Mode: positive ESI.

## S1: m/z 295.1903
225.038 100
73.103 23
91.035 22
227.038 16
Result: Likely siloxane background ion. This scan alone may not settle the call. RT 3414 s.

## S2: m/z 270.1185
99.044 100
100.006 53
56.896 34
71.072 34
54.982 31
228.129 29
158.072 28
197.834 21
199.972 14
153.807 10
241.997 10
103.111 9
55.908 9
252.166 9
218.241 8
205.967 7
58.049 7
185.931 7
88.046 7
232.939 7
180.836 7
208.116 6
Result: Unknown. RT 3415 s.

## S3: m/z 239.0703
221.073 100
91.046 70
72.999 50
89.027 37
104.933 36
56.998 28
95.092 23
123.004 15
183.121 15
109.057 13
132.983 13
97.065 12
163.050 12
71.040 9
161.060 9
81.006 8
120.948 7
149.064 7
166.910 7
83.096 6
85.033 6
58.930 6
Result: No annotation. RT 3416 s.

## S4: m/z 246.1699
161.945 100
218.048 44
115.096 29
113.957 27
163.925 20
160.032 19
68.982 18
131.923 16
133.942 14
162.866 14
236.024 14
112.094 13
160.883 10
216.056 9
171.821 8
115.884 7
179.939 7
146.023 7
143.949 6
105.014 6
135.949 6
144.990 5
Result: Tentative composition C12H24NO4+. Much of the strong signal is not assigned to this ion. RT 3414 s.

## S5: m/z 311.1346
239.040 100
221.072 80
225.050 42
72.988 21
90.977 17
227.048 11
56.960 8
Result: Likely siloxane background ion. This scan alone may not settle the call. RT 3414 s.

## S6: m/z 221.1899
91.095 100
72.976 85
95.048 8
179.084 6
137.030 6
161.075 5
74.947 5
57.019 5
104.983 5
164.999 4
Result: Tentative composition C15H25O+. This scan alone may not settle the call. Much of the strong signal is not assigned to this ion. RT 3415 s.

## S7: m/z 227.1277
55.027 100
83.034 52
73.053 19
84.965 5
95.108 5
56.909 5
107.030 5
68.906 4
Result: Composition C12H19O4+; not identified further. This scan alone may not settle the call. Much of the strong signal is not assigned to this ion. RT 3415 s.

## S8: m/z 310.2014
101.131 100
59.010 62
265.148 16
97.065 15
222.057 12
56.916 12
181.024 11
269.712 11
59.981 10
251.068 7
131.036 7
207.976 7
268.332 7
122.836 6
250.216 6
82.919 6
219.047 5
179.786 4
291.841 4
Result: Tentative composition C17H28NO4+. RT 3416 s.

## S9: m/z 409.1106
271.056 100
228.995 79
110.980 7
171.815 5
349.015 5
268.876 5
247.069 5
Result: Tentative composition C17H22NaO10+. This scan alone may not settle the call. RT 3416 s.
Peak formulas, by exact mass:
  228.995 C6H6NaO8+
  271.056 C13H12NaO5+

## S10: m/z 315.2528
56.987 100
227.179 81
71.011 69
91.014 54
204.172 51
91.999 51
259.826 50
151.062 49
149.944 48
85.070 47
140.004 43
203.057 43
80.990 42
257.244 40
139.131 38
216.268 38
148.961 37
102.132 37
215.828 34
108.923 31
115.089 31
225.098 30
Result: Tentative composition C18H35O4+. Much of the strong signal is not assigned to this ion. RT 3416 s.

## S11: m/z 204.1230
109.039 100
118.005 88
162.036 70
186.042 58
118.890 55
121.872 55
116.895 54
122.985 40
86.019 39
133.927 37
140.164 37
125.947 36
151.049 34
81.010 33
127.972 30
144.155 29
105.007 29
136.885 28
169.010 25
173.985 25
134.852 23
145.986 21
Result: Tentative composition C9H18NO4+. Much of the strong signal is not assigned to this ion. RT 3415 s.

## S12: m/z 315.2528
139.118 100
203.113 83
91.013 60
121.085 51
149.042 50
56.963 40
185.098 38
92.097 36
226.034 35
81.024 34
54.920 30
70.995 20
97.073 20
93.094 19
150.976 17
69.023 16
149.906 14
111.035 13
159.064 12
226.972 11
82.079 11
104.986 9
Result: Not annotated. RT 3414 s.

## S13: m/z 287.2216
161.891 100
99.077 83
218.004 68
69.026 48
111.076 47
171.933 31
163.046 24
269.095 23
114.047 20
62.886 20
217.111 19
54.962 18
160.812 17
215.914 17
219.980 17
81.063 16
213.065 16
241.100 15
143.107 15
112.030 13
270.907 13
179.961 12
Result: Tentative composition C16H31O4+. Much of the strong signal is not assigned to this ion. RT 3414 s.

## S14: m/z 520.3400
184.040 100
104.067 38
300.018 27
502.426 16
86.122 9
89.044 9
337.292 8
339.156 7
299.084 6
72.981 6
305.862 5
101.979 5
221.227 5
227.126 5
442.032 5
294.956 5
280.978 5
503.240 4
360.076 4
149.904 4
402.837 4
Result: Tentative composition C26H51NO7P+. This scan alone may not settle the call. RT 3415 s.

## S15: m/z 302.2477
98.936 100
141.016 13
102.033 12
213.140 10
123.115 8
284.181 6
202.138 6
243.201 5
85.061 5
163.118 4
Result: Tentative composition C20H32NO+. Much of the strong signal is not assigned to this ion. RT 3416 s.

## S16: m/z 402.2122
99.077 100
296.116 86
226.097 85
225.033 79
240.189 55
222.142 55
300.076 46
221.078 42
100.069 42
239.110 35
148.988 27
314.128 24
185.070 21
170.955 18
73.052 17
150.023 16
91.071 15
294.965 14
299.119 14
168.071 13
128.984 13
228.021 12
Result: Likely siloxane background ion. This scan alone may not settle the call. RT 3414 s.

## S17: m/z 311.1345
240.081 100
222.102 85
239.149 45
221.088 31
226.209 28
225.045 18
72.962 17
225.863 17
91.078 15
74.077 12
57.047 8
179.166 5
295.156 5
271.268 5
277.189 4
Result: Likely siloxane background ion. This scan alone may not settle the call. RT 3416 s.

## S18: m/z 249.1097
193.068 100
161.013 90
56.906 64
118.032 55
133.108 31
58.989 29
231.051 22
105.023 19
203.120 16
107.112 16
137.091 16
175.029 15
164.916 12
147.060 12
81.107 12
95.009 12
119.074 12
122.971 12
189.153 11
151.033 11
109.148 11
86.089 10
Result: Composition C12H18NaO4+; not identified further. This ion alone may not settle the call. Much of the strong signal is not assigned to this ion. RT 3414 s.

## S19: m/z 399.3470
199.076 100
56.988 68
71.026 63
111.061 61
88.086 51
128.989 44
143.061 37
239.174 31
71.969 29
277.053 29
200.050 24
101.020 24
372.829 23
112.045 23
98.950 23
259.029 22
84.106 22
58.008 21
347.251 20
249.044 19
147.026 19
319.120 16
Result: Not annotated. RT 3415 s.

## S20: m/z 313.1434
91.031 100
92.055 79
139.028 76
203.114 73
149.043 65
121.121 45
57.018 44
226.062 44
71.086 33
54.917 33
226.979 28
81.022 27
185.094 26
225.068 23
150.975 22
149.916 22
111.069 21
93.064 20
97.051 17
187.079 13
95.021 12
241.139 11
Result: Tentative composition C19H21O4+. This scan alone may not settle the call. Much of the strong signal is not assigned to this ion. RT 3416 s.

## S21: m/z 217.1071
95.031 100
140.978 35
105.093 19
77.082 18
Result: Tentative composition C10H17O5+. This ion alone may not settle the call. Much of the strong signal is not assigned to this ion. RT 3415 s.

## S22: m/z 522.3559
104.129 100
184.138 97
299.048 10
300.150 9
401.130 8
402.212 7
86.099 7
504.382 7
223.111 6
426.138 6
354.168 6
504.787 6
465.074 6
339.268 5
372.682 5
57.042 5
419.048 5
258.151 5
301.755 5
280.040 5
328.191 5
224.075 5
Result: Tentative composition C26H53NO7P+. RT 3416 s.

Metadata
Organism: Homo sapiens
Instrument: Orbitrap Eclipse
Run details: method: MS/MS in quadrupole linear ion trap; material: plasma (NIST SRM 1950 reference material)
Study: Maximizing MS/MS Acquisition for Lipidomics Using Capillary Separation and Orbitrap Tribrid Mass Spectrometer
Accession: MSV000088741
